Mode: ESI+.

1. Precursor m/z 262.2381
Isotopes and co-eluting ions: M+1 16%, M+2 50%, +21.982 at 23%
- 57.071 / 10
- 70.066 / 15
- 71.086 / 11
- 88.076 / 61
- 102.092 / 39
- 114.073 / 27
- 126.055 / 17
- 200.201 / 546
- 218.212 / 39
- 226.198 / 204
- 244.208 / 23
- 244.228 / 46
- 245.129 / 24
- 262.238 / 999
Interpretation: Tentatively 2-[2-(2-hydroxyethoxy)ethyl-octylamino]ethanol, CCCCCCCCN(CCO)CCOCCO (C14H31NO3, [M+H]+). Likely class: Organonitrogen compounds. Estimated probability 0.67. Elutes at 0.9 min. Collision energy 27.5.
Structure candidates for C14H31NO3 [M+H]+, most likely first: 2-[2-(2-hydroxyethoxy)ethyl-octylamino]ethanol, CCCCCCCCN(CCO)CCOCCO (67%) | something else (33%)

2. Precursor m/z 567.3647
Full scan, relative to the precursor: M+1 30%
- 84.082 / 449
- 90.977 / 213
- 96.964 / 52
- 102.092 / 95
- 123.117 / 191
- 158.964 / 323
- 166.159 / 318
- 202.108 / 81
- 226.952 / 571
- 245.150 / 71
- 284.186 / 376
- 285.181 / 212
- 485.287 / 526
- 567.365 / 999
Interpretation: The ion at 284.186 would be the monomer if this is a proton-bound dimer. Small ions: 166.159 C11H20N+, 123.117 C9H15+, 102.092 C5H12NO+, 84.082 C5H10N+. Often a marker: 84.082 (lysine or pipecolate immonium); isomers are possible. Elutes at 0.9 min. Collision energy 27.5.

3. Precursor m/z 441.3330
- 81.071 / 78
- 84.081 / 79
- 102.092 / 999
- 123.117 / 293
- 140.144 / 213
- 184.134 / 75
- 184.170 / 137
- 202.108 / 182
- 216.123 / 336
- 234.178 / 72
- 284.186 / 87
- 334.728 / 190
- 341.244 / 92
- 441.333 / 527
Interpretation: Best ion formula, uncertain: C24H45N2O5+. Estimated probability 0.52. The spectrum may be mixed. Elutes at 0.9 min. Collision energy 27.5.

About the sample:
Species: Homo sapiens
Instrument: Thermo Q Exactive Orbitrap
Preparation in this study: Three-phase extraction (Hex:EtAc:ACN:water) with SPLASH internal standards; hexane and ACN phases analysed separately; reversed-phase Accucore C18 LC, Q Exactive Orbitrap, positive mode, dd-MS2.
Extract: acetonitrile phase (polar lipids)
Material: adipose tissue
Clinical group: healthy
Sample: chromatography: Reversed phase; Thermo Accucore C18 (150 x 2.1mm,2.6um); sample source: Abdominal WAT
Data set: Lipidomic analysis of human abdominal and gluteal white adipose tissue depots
